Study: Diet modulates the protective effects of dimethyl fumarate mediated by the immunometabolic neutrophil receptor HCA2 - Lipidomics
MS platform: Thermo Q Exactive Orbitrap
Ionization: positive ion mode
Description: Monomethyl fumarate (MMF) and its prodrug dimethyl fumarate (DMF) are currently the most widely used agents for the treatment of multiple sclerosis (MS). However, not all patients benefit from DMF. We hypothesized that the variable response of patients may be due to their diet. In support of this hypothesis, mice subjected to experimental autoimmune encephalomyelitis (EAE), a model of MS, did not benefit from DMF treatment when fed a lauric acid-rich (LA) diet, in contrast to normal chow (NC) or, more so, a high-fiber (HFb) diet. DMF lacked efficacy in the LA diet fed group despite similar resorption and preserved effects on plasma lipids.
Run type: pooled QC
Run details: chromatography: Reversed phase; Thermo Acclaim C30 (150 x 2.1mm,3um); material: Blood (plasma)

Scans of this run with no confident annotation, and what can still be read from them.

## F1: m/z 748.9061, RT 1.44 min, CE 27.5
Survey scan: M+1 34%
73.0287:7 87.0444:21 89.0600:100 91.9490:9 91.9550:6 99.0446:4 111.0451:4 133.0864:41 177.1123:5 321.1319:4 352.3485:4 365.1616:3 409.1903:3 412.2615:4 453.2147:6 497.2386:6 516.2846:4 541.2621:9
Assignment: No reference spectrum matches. No confident formula. Fragments with one fitting formula: 89.0600 C4H9O2+, 87.0444 C4H7O2+, 73.0287 C3H5O2+. Often a marker: 89.0600 (polyethylene glycol unit); isomers are possible.

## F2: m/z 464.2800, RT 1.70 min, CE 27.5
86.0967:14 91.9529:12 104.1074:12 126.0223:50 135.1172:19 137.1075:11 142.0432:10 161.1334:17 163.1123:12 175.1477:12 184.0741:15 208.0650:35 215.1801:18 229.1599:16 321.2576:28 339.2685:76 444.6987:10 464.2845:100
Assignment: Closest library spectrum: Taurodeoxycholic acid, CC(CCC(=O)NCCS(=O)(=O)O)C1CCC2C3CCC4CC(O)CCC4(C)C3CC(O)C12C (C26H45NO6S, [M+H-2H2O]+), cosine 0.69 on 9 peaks; too weak to name it. No confident formula. Fragments with one fitting formula: 161.1334 C12H17+, 137.1075 C8H13N2+, 135.1172 C10H15+, 104.1074 C5H14NO+, 86.0967 C5H12N+. Often a marker: 104.1074 (choline); isomers are possible.

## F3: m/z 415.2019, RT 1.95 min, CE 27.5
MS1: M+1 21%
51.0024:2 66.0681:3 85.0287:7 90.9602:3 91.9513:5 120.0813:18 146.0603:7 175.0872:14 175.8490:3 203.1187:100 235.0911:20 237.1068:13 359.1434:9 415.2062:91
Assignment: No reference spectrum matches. Ranked ion formulas (unconfirmed): C23H31N2O3S+ (score 0.08, explains 79%). Fragments with one fitting formula: 120.0813 C8H10N+, 85.0287 C4H5O2+. Often a marker: 120.0813 (phenylalanine immonium); isomers are possible.

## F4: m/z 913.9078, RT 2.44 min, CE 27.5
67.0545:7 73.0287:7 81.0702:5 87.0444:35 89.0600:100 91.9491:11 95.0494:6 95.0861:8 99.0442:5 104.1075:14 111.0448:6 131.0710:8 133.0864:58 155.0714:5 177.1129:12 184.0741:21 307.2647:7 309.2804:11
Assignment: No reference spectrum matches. No confident formula. Fragments with one fitting formula: 104.1075 C5H14NO+, 95.0861 C7H11+, 89.0600 C4H9O2+, 87.0444 C4H7O2+, 81.0702 C6H9+, 73.0287 C3H5O2+, 67.0545 C5H7+. Often a marker: 89.0600 (polyethylene glycol unit); isomers are possible. The spectrum may be mixed.

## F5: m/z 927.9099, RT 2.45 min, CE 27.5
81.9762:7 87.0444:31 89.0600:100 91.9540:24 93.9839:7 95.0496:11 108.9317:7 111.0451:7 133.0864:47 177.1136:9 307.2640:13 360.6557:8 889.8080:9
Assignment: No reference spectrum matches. No confident formula. Fragments with one fitting formula: 89.0600 C4H9O2+, 87.0444 C4H7O2+. Often a marker: 89.0600 (polyethylene glycol unit); isomers are possible.

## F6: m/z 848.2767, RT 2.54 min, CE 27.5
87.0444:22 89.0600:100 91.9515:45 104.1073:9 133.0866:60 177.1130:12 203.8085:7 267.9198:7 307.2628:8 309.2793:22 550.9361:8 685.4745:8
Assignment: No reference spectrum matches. No confident formula. Fragments with one fitting formula: 104.1073 C5H14NO+, 89.0600 C4H9O2+, 87.0444 C4H7O2+. Often a marker: 89.0600 (polyethylene glycol unit); isomers are possible.

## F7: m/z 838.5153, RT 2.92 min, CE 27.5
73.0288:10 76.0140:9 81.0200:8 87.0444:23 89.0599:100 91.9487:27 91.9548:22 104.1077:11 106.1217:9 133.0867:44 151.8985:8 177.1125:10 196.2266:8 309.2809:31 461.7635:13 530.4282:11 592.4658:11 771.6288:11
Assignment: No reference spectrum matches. No confident formula. Fragments with one fitting formula: 104.1077 C5H14NO+, 89.0599 C4H9O2+, 87.0444 C4H7O2+, 73.0288 C3H5O2+. Often a marker: 89.0599 (polyethylene glycol unit); isomers are possible. The spectrum may be mixed.

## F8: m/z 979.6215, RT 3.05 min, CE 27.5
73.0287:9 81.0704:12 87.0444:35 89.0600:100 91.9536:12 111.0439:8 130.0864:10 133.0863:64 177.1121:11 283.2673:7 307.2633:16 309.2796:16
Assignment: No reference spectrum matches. No confident formula. Fragments with one fitting formula: 89.0600 C4H9O2+, 87.0444 C4H7O2+, 81.0704 C6H9+, 73.0287 C3H5O2+. Often a marker: 89.0600 (polyethylene glycol unit); isomers are possible.
